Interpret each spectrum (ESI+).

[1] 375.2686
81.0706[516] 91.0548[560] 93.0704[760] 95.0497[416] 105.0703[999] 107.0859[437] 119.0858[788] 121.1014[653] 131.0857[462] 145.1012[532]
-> Ion formula probably C27H35O+. Energy setting: 27.5.
Possible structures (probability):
0.13 3-hydroxy-10'-apo-alpha-carotenal, CC(C=CC=O)=CC=CC=C(C)C=CC=C(C)C=CC1C(C)=CC(O)CC1(C)C as [M+H-H2O]+
0.09 CC(C=CC=O)=CC=CC=C(C)C=CC=C(C)C=CC1C(C)=CC=CC1(C)C as [M+H]+ (in silico)
0.78 something else
Fragment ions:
m/z 81.0706 C6H9+
m/z 91.0548 C7H7+
m/z 93.0704 C7H9+
m/z 95.0497 C6H7O+
m/z 105.0703 C8H9+
m/z 107.0859 C8H11+
m/z 119.0858 C9H11+
m/z 121.1014 C9H13+
m/z 131.0857 C10H11+
m/z 145.1012 C11H13+

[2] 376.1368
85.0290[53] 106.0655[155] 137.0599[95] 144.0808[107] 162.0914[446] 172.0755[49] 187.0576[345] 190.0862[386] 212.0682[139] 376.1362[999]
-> Low-mass fragments fit 172.0755 C11H10NO+, 144.0808 C10H10N+, 137.0599 C8H9O2+, 106.0655 C7H8N+. No formula scored well. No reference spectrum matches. Energy setting: 27.5.

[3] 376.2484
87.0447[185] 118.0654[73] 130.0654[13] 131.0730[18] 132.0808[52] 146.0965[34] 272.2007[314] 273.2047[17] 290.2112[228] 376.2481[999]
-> Ion formula probably C22H34NO4+. Energy setting: 27.5.
Fragment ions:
m/z 87.0447 C4H7O2+
m/z 118.0654 C8H8N+
m/z 130.0654 C9H8N+
m/z 132.0808 C9H10N+
m/z 146.0965 C10H12N+
m/z 272.2007 C18H26NO+ (C4H8O3 lost)
m/z 290.2112 C18H28NO2+ (C4H6O2 lost)
m/z 376.2481 C22H34NO4+ (precursor)

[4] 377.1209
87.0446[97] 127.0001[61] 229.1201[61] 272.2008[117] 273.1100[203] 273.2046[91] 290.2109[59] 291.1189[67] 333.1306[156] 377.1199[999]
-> Ion formula probably C17H22NaO8+. Energy setting: 27.5.
Fragment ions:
m/z 87.0446 C4H7O2+
m/z 127.0001 C3H4NaO4+
m/z 229.1201 C13H18NaO2+ (C4H4O6 lost)
m/z 273.1100 C14H18NaO4+ (C3H4O4 lost)
m/z 333.1306 C16H22NaO6+ (CO2 lost)
m/z 377.1199 C17H22NaO8+ (precursor)

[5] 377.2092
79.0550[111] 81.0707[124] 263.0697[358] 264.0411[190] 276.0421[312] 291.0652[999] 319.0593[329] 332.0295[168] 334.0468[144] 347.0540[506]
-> No formula scored well. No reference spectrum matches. Energy setting: 27.5.

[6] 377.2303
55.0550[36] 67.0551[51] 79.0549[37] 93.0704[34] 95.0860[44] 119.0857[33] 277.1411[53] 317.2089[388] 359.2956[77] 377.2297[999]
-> Losses from the precursor: C2H4O2 to 317.2089. Low-mass fragments fit 119.0857 C9H11+, 95.0860 C7H11+, 93.0704 C7H9+. No formula scored well. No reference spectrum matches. Energy setting: 27.5.

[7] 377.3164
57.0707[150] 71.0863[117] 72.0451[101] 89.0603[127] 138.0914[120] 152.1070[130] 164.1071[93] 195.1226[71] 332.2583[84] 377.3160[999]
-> Ion formula probably C23H41N2O2+. Energy setting: 27.5.
Fragment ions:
m/z 57.0707 C4H9+
m/z 71.0863 C5H11+
m/z 72.0451 C3H6NO+
m/z 138.0914 C8H12NO+
m/z 152.1070 C9H14NO+
m/z 164.1071 C10H14NO+
m/z 332.2583 C21H34NO2+ (C2H7N lost)
m/z 377.3160 C23H41N2O2+ (precursor)

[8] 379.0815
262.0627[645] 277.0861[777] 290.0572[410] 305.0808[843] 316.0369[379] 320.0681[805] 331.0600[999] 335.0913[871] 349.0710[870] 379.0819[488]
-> [M+H]+ of C21H14O7; a weak lead is Justicidin D, COc1c2c(c(-c3ccc4c(c3)OCO4)c3cc4c(cc13)OCO4)COC2=O or something close to it. Class: Arylnaphthalene lignans. Energy setting: 27.5.
Fragment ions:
m/z 262.0627 C17H10O3+•
m/z 277.0861 C18H13O3+ (C3H2O4 lost)
m/z 290.0572 C18H10O4+•
m/z 305.0808 C19H13O4+ (C2H2O3 lost)
m/z 320.0681 C19H12O5+•
m/z 331.0600 C20H11O5+ (CH4O2 lost)
m/z 335.0913 C20H15O5+ (CO2 lost)
m/z 349.0710 C20H13O6+ (CH2O lost)
m/z 379.0819 C21H15O7+ (precursor)

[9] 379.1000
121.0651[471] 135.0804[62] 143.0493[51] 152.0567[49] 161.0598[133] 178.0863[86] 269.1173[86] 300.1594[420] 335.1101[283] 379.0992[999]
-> Losses from the precursor: CO2 to 335.1101. Low-mass fragments fit 135.0804 C9H11O+, 121.0651 C8H9O+. No formula scored well. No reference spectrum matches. Energy setting: 27.5.

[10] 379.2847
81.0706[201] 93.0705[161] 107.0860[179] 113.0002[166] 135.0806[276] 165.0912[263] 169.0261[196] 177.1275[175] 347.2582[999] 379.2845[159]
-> C23H39O4+; most likely C23H38O4 as [M+H]+. No structure assigned. Energy setting: 27.5.
Fragment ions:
m/z 81.0706 C6H9+
m/z 93.0705 C7H9+
m/z 107.0860 C8H11+
m/z 135.0806 C9H11O+
m/z 165.0912 C10H13O2+
m/z 177.1275 C12H17O+
m/z 347.2582 C22H35O3+ (CH4O lost)
m/z 379.2845 C23H39O4+ (precursor)

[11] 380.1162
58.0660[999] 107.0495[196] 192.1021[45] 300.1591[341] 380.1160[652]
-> Losses from the precursor: SO3 to 300.1591. Low-mass fragments fit 107.0495 C7H7O+. No formula scored well. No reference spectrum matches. Energy setting: 27.5.

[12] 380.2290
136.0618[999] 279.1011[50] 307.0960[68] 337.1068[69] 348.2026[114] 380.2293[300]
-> Losses from the precursor: CH4O to 348.2026. Tentative formulas, best first: C18H30N5O4+ 0.67. If right, neutral C18H29N5O4, [M+H]+. Under C18H30N5O4+: assigned ions: 348.2026 C17H26N5O3+, 136.0618 C5H6N5+. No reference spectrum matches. Energy setting: 27.5.

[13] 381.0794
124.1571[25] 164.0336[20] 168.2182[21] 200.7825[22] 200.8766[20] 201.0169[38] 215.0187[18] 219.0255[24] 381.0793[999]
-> Ion formula probably C15H18NaO10+. Energy setting: 27.5.

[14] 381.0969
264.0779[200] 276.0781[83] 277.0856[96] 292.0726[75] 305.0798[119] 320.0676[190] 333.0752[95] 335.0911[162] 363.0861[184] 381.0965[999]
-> [M+H]+ of C21H16O7; a weak lead is Chinensinaphthol, COc1ccc(-c2c3c(c(O)c4cc5c(cc24)OCO5)COC3=O)cc1OC or something close to it. Class: Arylnaphthalene lignans. Energy setting: 27.5.
Possible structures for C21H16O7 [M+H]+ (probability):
0.16 COc1cc(OC)cc(-c2c3c(c(O)c4cc5c(cc24)OCO5)COC3=O)c1
0.09 Diphyllin, COc1cc2c(O)c3c(c(-c4ccc5c(c4)OCO5)c2cc1OC)C(=O)OC3
0.04 Chinensinaphthol, COc1ccc(-c2c3c(c(O)c4cc5c(cc24)OCO5)COC3=O)cc1OC
0.03 COc1cc2c(O)c3c(c(-c4ccc5cc4OCO5)c2cc1OC)C(=O)OC3
0.68 something else
Fragment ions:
m/z 264.0779 C17H12O3+•
m/z 276.0781 C18H12O3+•
m/z 277.0856 C18H13O3+ (C3H4O4 lost)
m/z 292.0726 C18H12O4+•
m/z 320.0676 C19H12O5+•
m/z 333.0752 C20H13O5+ (CH4O2 lost)
m/z 335.0911 C20H15O5+ (CH2O2 lost)
m/z 363.0861 C21H15O6+ (H2O lost)
m/z 381.0965 C21H17O7+ (precursor)

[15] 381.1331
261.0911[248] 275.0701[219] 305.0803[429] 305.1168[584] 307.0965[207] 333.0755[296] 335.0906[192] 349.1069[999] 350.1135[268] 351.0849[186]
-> C22H21O6+; most likely C22H20O6 as [M+H]+. No structure assigned. Energy setting: 27.5.
Fragment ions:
m/z 261.0911 C18H13O2+ (C4H8O4 lost)
m/z 275.0701 C18H11O3+ (C4H10O3 lost)
m/z 305.0803 C19H13O4+ (C3H8O2 lost)
m/z 305.1168 C20H17O3+ (C2H4O3 lost)
m/z 307.0965 C19H15O4+ (C3H6O2 lost)
m/z 333.0755 C20H13O5+ (C2H8O lost)
m/z 349.1069 C21H17O5+ (CH4O lost)

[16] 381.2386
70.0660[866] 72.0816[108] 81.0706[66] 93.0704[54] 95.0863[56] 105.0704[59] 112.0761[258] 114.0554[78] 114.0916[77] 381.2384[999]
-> Low-mass fragments fit 114.0916 C6H12NO+, 114.0554 C5H8NO2+, 112.0761 C6H10NO+, 105.0704 C8H9+, 93.0704 C7H9+. No formula scored well. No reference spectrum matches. Energy setting: 27.5.

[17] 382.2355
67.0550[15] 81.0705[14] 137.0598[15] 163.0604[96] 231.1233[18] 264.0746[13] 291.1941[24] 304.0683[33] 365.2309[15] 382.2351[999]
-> Low-mass fragments fit 163.0604 C6H11O5+, 137.0598 C8H9O2+. No formula scored well. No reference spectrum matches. Energy setting: 27.5.

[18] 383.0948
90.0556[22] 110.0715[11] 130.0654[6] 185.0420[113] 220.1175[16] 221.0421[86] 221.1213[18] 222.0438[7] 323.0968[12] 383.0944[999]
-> Likely COc1cc(C(=O)OC2OC(CO)C(O)C(O)C2O)cc(O)c1OC or a close isomer (C15H20O10, [M+Na]+). Energy setting: 27.5.
Fragment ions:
m/z 185.0420 C6H10NaO5+ (C9H10O5 lost)
m/z 221.0421 C9H10NaO5+ (C6H10O5 lost)
m/z 323.0968 C12H19O10+ (C3HNa lost)
m/z 383.0944 C15H20NaO10+ (precursor)

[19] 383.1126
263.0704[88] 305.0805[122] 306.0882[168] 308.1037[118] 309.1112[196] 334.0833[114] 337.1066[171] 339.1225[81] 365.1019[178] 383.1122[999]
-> C21H19O7+; most likely C21H18O7 as [M+H]+. No structure assigned. Class: Arylnaphthalene lignans. Energy setting: 27.5.
Fragment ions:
m/z 263.0704 C17H11O3+ (C4H8O4 lost)
m/z 305.0805 C19H13O4+ (C2H6O3 lost)
m/z 306.0882 C19H14O4+•
m/z 334.0833 C20H14O5+•
m/z 337.1066 C20H17O5+ (CH2O2 lost)
m/z 339.1225 C20H19O5+ (CO2 lost)
m/z 365.1019 C21H17O6+ (H2O lost)
m/z 383.1122 C21H19O7+ (precursor)

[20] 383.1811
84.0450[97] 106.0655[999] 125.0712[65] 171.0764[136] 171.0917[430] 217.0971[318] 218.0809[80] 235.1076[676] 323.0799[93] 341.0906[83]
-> Tentative formulas, best first: C18H27N2O7+ 0.58. Under C18H27N2O7+: assigned ions: 235.1076 C12H15N2O3+, 218.0809 C12H12NO3+, 217.0971 C12H13N2O2+, 171.0917 C11H11N2+, 171.0764 C7H11N2O3+, 125.0712 C6H9N2O+, 106.0655 C7H8N+, 84.0450 C4H6NO+. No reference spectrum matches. Energy setting: 27.5.

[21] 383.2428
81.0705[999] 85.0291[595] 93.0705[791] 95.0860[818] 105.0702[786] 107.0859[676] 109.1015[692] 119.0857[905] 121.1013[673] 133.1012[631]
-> C21H35O6+; most likely C21H34O6 as [M+H]+. No structure assigned. Class: Prenol lipids. Energy setting: 27.5.
Fragment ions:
m/z 81.0705 C6H9+
m/z 85.0291 C4H5O2+
m/z 93.0705 C7H9+
m/z 95.0860 C7H11+
m/z 105.0702 C8H9+
m/z 107.0859 C8H11+
m/z 109.1015 C8H13+
m/z 119.0857 C9H11+
m/z 121.1013 C9H13+
m/z 133.1012 C10H13+

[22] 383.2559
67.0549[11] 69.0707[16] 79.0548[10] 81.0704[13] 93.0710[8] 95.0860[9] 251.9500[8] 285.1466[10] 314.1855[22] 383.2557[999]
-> Ion formula probably C23H36NaO3+. Energy setting: 27.5.
Fragment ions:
m/z 67.0549 C5H7+
m/z 69.0707 C5H9+
m/z 79.0548 C6H7+
m/z 81.0704 C6H9+
m/z 95.0860 C7H11+
m/z 285.1466 C16H22NaO3+ (C7H14 lost)
m/z 314.1855 C18H27NaO3+•
m/z 383.2557 C23H36NaO3+ (precursor)

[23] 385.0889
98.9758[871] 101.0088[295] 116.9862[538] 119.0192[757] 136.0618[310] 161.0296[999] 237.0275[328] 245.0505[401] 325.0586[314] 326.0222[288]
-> Low-mass fragments fit 136.0618 C5H6N5+. No formula scored well. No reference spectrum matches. Energy setting: 27.5.

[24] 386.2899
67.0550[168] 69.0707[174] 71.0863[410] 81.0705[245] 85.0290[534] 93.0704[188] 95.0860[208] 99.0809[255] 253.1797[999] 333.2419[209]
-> Ion formula probably C21H40NO5+. Energy setting: 27.5.
Fragment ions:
m/z 67.0550 C5H7+
m/z 69.0707 C5H9+
m/z 71.0863 C5H11+
m/z 81.0705 C6H9+
m/z 85.0290 C4H5O2+
m/z 93.0704 C7H9+
m/z 95.0860 C7H11+
m/z 99.0809 C6H11O+
m/z 253.1797 C15H25O3+ (C6H15NO2 lost)
m/z 333.2419 C21H33O3+ (2 H2O + NH3 lost)

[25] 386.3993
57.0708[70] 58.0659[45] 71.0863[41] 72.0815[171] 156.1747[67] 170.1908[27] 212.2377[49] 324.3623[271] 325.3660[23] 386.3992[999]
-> C24H52NO2+; most likely C24H51NO2 as [M+H]+. No structure assigned. Energy setting: 27.5.
Fragment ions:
m/z 57.0708 C4H9+
m/z 58.0659 C3H8N+
m/z 71.0863 C5H11+
m/z 72.0815 C4H10N+
m/z 156.1747 C10H22N+
m/z 170.1908 C11H24N+
m/z 212.2377 C14H30N+ (C10H22O2 lost)
m/z 324.3623 C22H46N+ (C2H6O2 lost)
m/z 386.3992 C24H52NO2+ (precursor)

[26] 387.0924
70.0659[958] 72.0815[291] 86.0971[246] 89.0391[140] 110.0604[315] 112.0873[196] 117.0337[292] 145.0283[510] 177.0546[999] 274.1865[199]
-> Low-mass fragments fit 112.0873 C5H10N3+, 110.0604 C6H8NO+, 89.0391 C7H5+. No formula scored well. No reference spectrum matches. Energy setting: 27.5.

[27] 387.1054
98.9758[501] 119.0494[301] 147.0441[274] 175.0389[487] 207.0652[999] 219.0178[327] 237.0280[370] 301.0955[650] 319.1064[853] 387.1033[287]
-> Probably not a sample metabolite as such: calcium adduct ion, CaC12H24N2O8Na+. Energy setting: 27.5.

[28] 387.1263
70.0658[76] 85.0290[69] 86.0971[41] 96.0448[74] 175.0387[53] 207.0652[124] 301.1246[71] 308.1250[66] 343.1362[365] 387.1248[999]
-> Losses from the precursor: CO2 to 343.1362. Low-mass fragments fit 96.0448 C5H6NO+, 85.0290 C4H5O2+. No formula scored well. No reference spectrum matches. Energy setting: 27.5.

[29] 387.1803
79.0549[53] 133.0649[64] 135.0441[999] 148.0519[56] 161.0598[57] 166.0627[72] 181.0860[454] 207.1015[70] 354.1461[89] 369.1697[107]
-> [M+H]+ of C22H26O6; a weak lead is Burseran, COc1cc(CC2COCC2Cc2ccc3c(c2)OCO3)cc(OC)c1OC or something close to it. Energy setting: 27.5.
Possible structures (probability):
0.21 Burseran, COc1cc(CC2COCC2Cc2ccc3c(c2)OCO3)cc(OC)c1OC as [M+H]+
0.18 dihydroclusin, COc1cc(CC(CO)C(CO)Cc2ccc3c(c2)OCO3)cc(OC)c1OC as [M+H-H2O]+
0.61 something else
Fragment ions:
m/z 79.0549 C6H7+
m/z 133.0649 C9H9O+
m/z 135.0441 C8H7O2+
m/z 161.0598 C10H9O2+
m/z 181.0860 C10H13O3+
m/z 207.1015 C12H15O3+ (C10H12O3 lost)
m/z 369.1697 C22H25O5+ (H2O lost)

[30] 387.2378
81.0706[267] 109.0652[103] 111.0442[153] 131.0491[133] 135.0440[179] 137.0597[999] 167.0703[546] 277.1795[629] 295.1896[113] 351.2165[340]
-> Ion formula probably C20H35O7+. Energy setting: 27.5.
Possible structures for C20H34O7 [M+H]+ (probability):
0.15 CC1=C(C)C(O)(CCCCCCCCCCC(=O)OCC(O)CO)OC1=O (in silico)
0.85 something else
Fragment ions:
m/z 81.0706 C6H9+
m/z 109.0652 C7H9O+
m/z 111.0442 C6H7O2+
m/z 131.0491 C9H7O+
m/z 135.0440 C8H7O2+
m/z 137.0597 C8H9O2+
m/z 167.0703 C9H11O3+
m/z 277.1795 C17H25O3+ (C3H10O4 lost)
m/z 351.2165 C20H31O5+ (2 H2O lost)

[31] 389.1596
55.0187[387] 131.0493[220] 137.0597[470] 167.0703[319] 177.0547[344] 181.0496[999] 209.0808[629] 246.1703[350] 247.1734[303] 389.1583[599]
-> C21H25O7+; most likely C21H24O7 as [M+H]+. No structure assigned. Class: Furanoid lignans. Energy setting: 27.5.
Possible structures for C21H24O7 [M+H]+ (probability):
0.12 Medioresil, COc1cc(C2OCC3C(c4cc(OC)c(O)c(OC)c4)OCC23)ccc1O
0.11 COc1cc(CC2COCC2C(=O)c2cc(OC)c(O)c(OC)c2)ccc1O (in silico)
0.77 something else
Fragment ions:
m/z 55.0187 C3H3O+
m/z 131.0493 C9H7O+
m/z 137.0597 C8H9O2+
m/z 167.0703 C9H11O3+
m/z 177.0547 C10H9O3+
m/z 181.0496 C9H9O4+
m/z 209.0808 C11H13O4+ (C10H12O3 lost)
m/z 389.1583 C21H25O7+ (precursor)

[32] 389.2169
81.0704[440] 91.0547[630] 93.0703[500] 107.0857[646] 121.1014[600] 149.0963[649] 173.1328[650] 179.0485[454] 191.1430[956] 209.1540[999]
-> Losses from the precursor: C6H12O6 to 209.1540. Low-mass fragments fit 173.1328 C13H17+, 149.0963 C10H13O+, 121.1014 C9H13+, 107.0857 C8H11+, 93.0703 C7H9+, 91.0547 C7H7+, 81.0704 C6H9+. No formula scored well. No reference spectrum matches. Energy setting: 27.5.

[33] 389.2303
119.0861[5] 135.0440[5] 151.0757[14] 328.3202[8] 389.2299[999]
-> Ion formula probably C21H34NaO5+. Energy setting: 27.5.
Possible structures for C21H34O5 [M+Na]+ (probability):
0.14 COC(=O)CC1(C)CCC2(OC(C(C)=O)CC3C(C)(C)CCCC32C)O1
0.86 something else
Fragment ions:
m/z 119.0861 C9H11+
m/z 135.0440 C8H7O2+
m/z 151.0757 C9H11O2+
m/z 389.2299 C21H34NaO5+ (precursor)

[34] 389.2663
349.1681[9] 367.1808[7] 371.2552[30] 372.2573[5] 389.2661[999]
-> Ion formula probably C22H38NaO4+. Energy setting: 27.5.
Fragment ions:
m/z 371.2552 C22H36NaO3+ (H2O lost)
m/z 389.2661 C22H38NaO4+ (precursor)

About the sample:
Study organism: Rostellularia procumbens
Instrument: Q Exactive
Project: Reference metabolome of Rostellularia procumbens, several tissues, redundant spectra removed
